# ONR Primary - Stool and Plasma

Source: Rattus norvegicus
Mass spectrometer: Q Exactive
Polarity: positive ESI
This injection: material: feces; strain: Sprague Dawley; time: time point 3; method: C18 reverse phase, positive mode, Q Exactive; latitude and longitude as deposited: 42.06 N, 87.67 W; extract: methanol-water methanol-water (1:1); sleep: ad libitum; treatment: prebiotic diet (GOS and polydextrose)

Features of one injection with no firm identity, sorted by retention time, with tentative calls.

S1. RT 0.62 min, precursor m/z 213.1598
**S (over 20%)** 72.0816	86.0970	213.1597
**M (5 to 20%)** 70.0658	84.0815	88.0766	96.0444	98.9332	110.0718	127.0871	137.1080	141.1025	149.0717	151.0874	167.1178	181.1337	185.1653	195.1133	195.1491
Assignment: Ion C11H21N2O2+, likely [M+H]+ of C11H20N2O2; structure open.
Peaks: 213.1597 C11H21N2O2+ precursor | 195.1491 C11H19N2O+ (loss of H2O) | 185.1653 C10H21N2O+ (loss of CO) | 181.1337 C10H17N2O+ (loss of CH4O) | 167.1178 C9H15N2O+ (loss of C2H6O) | 151.0874 C8H11N2O+ (loss of C3H10O) | 141.1025 C7H13N2O+ (loss of C4H8O) | 137.1080 C8H13N2+ (loss of C3H8O2) | 127.0871 C6H11N2O+ (loss of C5H10O) | 96.0444 C5H6NO+ | 88.0766 C4H10NO+ | 86.0970 C5H12N+ | 84.0815 C5H10N+ | 72.0816 C4H10N+ | 70.0658 C4H8N+

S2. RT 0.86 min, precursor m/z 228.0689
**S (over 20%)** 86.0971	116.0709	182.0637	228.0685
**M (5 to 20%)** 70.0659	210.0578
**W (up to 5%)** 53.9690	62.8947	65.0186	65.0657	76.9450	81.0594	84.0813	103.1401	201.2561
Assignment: Ion C10H14NO3S+, likely [M+H]+ of C10H13NO3S; structure open. Likely class: Carboxylic acids and derivatives.
Candidates for C10H13NO3S [M+H]+, with the chance of each: O=C(O)C1CCCN1C(=O)C1CC=CS1 (in silico): 0.18 | something else: 0.82
Peaks: 228.0685 C10H14NO3S+ precursor | 182.0637 C9H12NOS+ (loss of CH2O2) | 116.0709 C5H10NO2+ | 84.0813 C5H10N+ | 70.0659 C4H8N+

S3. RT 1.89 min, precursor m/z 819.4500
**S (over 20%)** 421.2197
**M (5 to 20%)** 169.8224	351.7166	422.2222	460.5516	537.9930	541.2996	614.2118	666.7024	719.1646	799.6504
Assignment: Tentative composition C42H68NaO14+.
Peaks: 541.2996 C26H46NaO10+ | 421.2197 C21H34NaO7+
